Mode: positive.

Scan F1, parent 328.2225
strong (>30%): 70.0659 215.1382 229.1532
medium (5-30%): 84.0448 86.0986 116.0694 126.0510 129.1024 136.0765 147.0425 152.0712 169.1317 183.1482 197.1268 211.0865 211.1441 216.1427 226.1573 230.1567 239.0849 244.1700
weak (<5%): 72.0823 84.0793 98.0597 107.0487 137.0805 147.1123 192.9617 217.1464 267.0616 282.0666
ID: Tentatively CCC(C)C(NC(=O)C1CCCN1C(=O)C(N)C(C)C)C(=O)O or a related isomer (C16H29N3O4, [M+H]+). Retention time: 138 s.
Candidates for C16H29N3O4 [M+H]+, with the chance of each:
CCC(C)C(NC(=O)C1CCCN1C(=O)C(N)C(C)C)C(=O)O (0.32)
Diprotin B, CC(C)CC(NC(=O)C1CCCN1C(=O)C(N)C(C)C)C(=O)O (0.21)
Ile-Pro-Val, CCC(C)C(N)C(=O)N1CCCC1C(=O)NC(C(=O)O)C(C)C (0.04)
other (0.43)
Assigned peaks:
229.1532: C11H21N2O3+ (C5H9NO lost)
215.1382: C10H19N2O3+
211.1441: C11H19N2O2+
197.1268: C10H17N2O2+
183.1482: C10H19N2O+
147.1123: C6H15N2O2+
137.0805: C5H13O4+
129.1024: C6H13N2O+
116.0694: C5H10NO2+
107.0487: C7H7O+
98.0597: C5H8NO+
84.0448: C4H6NO+
70.0659: C4H8N+

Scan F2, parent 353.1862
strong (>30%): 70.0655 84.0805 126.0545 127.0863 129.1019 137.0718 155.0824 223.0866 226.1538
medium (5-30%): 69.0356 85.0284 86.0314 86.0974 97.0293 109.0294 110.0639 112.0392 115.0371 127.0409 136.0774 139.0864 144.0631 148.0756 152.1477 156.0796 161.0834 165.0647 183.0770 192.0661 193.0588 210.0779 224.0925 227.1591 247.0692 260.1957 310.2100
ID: Low-mass fragments fit 156.0796 C11H10N+, 139.0864 C7H11N2O+, 112.0392 C5H6NO2+, 85.0284 C4H5O2+, 84.0805 C5H10N+, 70.0655 C4H8N+. Retention time: 141 s.

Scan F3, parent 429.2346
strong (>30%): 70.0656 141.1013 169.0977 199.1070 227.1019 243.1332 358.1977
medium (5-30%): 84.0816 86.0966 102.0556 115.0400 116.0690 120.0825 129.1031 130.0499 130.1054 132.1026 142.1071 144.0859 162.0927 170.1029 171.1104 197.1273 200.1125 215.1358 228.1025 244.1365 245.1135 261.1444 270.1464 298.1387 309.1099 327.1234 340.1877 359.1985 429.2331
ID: Likely formula C19H32N4O7 ([M+H]+, ion C19H33N4O7+). Likely class: Polypeptides. Retention time: 143 s.
Candidates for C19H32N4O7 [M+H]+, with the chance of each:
CC(C)CC(NC(=O)C(CCC(=O)O)NC(=O)C1CCCN1C(=O)C(C)N)C(=O)O (in silico) (0.10)
CCC(C)C(NC(=O)C(CCC(=O)O)NC(=O)C1CCCN1C(=O)C(C)N)C(=O)O (in silico) (0.06)
other (0.84)
Assigned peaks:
429.2331: C19H33N4O7+ precursor
298.1387: C13H20N3O5+
270.1464: C17H20NO2+
261.1444: C11H21N2O5+
245.1135: C10H17N2O5+
243.1332: C11H19N2O4+
227.1019: C10H15N2O4+
199.1070: C9H15N2O3+
197.1273: C10H17N2O2+
169.0977: C8H13N2O2+
141.1013: C7H13N2O+
130.0499: C5H8NO3+
102.0556: C4H8NO2+
86.0966: C5H12N+
70.0656: C4H8N+

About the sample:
Organism or sample type: Pseudomonas aeruginosa
Acquired on: impact
Sample metadata: strain: PAO1; medium: Cordwell artificial sputum medium; time: 72 h; setting: static 24-well plate, 37 C; porcine gastric mucin % w/v: 1
Title: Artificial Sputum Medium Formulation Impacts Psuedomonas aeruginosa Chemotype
